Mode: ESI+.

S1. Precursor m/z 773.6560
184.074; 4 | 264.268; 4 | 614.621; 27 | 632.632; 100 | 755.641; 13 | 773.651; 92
A weak lead: PE-Cer 42:1;O2, C44H89N2O6P, [M+H]+. Eluted at 8.3 min.
Peaks:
  m/z 773.651 C44H90N2O6P+ precursor
  m/z 755.641 C44H88N2O5P+ (loss of H2O)
  m/z 632.632 C42H82NO2+
  m/z 614.621 C42H80NO+
  m/z 264.268 C18H34N+
  m/z 184.074 C5H15NO4P+

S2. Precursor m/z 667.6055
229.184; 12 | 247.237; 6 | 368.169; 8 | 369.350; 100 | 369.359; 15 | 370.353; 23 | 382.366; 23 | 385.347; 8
A weak lead: CE 18:1;O, C45H78O3, [M+H]+. This scan alone may not settle the call. Eluted at 9.6 min.
Peaks:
  m/z 385.347 C27H45O+
  m/z 369.350 C27H45+

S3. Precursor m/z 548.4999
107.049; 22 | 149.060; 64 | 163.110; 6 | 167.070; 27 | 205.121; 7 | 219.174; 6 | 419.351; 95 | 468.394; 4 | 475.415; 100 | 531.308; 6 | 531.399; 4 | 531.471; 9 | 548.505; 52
Tentatively Irganox 1076, CCCCCCCCCCCCCCCCCCOC(=O)CCc1cc(C(C)(C)C)c(O)c(C(C)(C)C)c1 or a related isomer (C35H62O3, [M+NH4]+). Likely class: Fatty Acyls. Eluted at 8.3 min.
Possible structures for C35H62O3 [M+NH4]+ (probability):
  Irganox 1076, CCCCCCCCCCCCCCCCCCOC(=O)CCc1cc(C(C)(C)C)c(O)c(C(C)(C)C)c1 (62%)
  octadecyl 3-(2,3-ditert-butyl-4-hydroxyphenyl)propanoate, CCCCCCCCCCCCCCCCCCOC(=O)CCc1ccc(O)c(C(C)(C)C)c1C(C)(C)C (3%)
  something else (35%)
Peaks:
  m/z 548.505 C35H66NO3+ precursor
  m/z 475.415 C31H55O3+ (loss of C4H11N)
  m/z 419.351 C27H47O3+
  m/z 219.174 C15H23O+
  m/z 167.070 C9H11O3+
  m/z 149.060 C9H9O2+
  m/z 107.049 C7H7O+

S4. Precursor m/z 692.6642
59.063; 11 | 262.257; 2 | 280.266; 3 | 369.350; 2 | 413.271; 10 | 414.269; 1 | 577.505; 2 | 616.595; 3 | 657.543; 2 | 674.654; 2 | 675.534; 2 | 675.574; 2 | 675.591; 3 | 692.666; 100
Mass differences fit H2O to 674.654. Eluted at 8.4 min.

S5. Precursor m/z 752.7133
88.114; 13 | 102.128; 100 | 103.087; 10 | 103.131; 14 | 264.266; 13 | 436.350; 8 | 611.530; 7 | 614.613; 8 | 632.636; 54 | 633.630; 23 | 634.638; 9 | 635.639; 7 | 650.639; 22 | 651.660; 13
By mass alone: 103.087 C4H11N2O+, 102.128 C6H16N+. Eluted at 9.0 min.

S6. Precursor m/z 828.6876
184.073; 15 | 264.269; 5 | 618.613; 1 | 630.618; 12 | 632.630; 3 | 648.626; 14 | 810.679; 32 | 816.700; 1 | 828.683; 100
Mass differences fit H2O to 810.679, C6H12O6 to 648.626. Eluted at 8.3 min.

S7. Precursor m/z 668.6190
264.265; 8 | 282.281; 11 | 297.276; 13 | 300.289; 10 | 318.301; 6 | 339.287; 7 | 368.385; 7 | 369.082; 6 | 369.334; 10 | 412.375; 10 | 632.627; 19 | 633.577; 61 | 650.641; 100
Composition C41H82NO5+; not identified further. This scan alone may not settle the call. Eluted at 8.7 min.

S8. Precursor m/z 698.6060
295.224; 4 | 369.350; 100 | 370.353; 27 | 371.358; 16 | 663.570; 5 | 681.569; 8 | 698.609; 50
Ion C45H80NO4+, likely [M+NH4]+ of C45H76O4; structure open. Likely class: Steroids and steroid derivatives. This scan alone may not settle the call. Eluted at 8.8 min.
Peaks:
  m/z 698.609 C45H80NO4+ precursor
  m/z 663.570 C45H75O3+ (loss of H2O + NH3)
  m/z 369.350 C27H45+

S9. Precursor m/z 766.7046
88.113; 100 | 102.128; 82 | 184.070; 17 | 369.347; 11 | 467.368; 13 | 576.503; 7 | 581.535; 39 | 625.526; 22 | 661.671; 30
By mass alone: 102.128 C6H16N+, 88.113 C5H14N+. Eluted at 9.4 min.

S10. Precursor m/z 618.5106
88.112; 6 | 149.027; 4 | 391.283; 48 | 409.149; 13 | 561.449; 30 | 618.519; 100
By mass alone: 88.112 C5H14N+. Formula candidates: C38H68NO5+ (73% of fragment height). Eluted at 9.3 min.

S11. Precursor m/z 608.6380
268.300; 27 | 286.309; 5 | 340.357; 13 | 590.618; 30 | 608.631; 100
Ion C40H82NO2+, likely [M+H]+ of C40H81NO2; structure open. Likely class: Fatty Acyls. Eluted at 9.0 min.
Possible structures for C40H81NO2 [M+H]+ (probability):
  N-[(2S,3R)-3-hydroxyoctadecan-2-yl]docosanamide, CCCCCCCCCCCCCCCCCCCCCC(=O)NC(C)C(O)CCCCCCCCCCCCCCC (30%)
  CCCCCCCCCCCCCCCCCCCCCC(=O)NC(CO)CCCCCCCCCCCCCCCC (in silico) (5%)
  something else (65%)
Peaks:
  m/z 608.631 C40H82NO2+ precursor
  m/z 340.357 C22H46NO+
  m/z 286.309 C18H40NO+
  m/z 268.300 C18H38N+

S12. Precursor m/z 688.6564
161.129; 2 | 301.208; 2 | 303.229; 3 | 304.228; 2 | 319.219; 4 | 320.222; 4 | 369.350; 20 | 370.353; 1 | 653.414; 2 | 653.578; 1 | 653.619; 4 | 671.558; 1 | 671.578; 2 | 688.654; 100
Likely the lipid Cer 43:0;O2 (C43H87NO3, [M+Na]+). This ion alone may not settle the call. Eluted at 9.2 min.

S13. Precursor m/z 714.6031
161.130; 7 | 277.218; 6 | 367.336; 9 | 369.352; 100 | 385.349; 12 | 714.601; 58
Best ion formula, uncertain: C45H80NO5+. This ion alone may not settle the call. Eluted at 8.6 min.
Peaks:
  m/z 714.601 C45H80NO5+ precursor
  m/z 369.352 C27H45+
  m/z 367.336 C27H43+

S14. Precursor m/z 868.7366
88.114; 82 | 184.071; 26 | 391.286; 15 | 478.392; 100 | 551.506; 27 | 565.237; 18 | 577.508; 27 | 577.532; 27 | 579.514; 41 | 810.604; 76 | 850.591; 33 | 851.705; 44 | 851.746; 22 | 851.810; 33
Best ion formula, uncertain: C55H98NO6+. Eluted at 9.4 min.

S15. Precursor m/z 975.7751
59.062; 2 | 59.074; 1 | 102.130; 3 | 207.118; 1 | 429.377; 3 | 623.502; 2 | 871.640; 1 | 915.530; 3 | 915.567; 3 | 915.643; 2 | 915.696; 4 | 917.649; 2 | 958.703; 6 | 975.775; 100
Best ion formula, uncertain: C61H103N2O7+. This ion alone may not settle the call. Eluted at 9.6 min.

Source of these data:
Organism: Homo sapiens
Material: plasma
Clinical group: control
Project: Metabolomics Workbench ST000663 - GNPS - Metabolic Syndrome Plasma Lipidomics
